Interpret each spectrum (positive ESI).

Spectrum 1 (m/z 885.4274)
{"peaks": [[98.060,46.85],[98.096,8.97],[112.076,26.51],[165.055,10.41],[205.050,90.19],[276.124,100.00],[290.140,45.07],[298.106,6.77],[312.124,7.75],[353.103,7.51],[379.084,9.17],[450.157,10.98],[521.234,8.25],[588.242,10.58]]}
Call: By mass alone: 112.076 C6H10NO+, 98.096 C6H12N+, 98.060 C5H8NO+. RT 588 s.

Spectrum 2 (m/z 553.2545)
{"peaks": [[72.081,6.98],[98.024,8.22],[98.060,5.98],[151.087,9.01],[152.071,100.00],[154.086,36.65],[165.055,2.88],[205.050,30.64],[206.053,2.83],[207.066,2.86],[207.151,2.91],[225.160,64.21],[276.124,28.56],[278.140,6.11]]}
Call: By mass alone: 154.086 C8H12NO2+, 152.071 C8H10NO2+, 151.087 C8H11N2O+, 98.060 C5H8NO+, 98.024 C4H4NO2+, 72.081 C4H10N+. RT 590 s.

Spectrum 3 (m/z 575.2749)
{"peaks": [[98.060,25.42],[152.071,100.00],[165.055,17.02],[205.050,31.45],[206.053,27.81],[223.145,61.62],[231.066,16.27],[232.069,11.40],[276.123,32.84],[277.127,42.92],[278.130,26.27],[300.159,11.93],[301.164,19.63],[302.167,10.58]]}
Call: By mass alone: 152.071 C8H10NO2+, 98.060 C5H8NO+. RT 590 s.

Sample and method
Sample origin: Piper
Mass spectrometer: Orbitrap ID-X
Preparation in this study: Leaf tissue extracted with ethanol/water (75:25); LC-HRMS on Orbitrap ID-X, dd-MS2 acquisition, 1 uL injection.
Material: leaf
Method: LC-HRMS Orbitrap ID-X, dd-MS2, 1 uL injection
Extract: ethanol/water 75:25
Dataset: Piper Plants LC-HRMS Screening
Keywords: Piper, Plants, DDA Acquisition, Alkaloids
Accession: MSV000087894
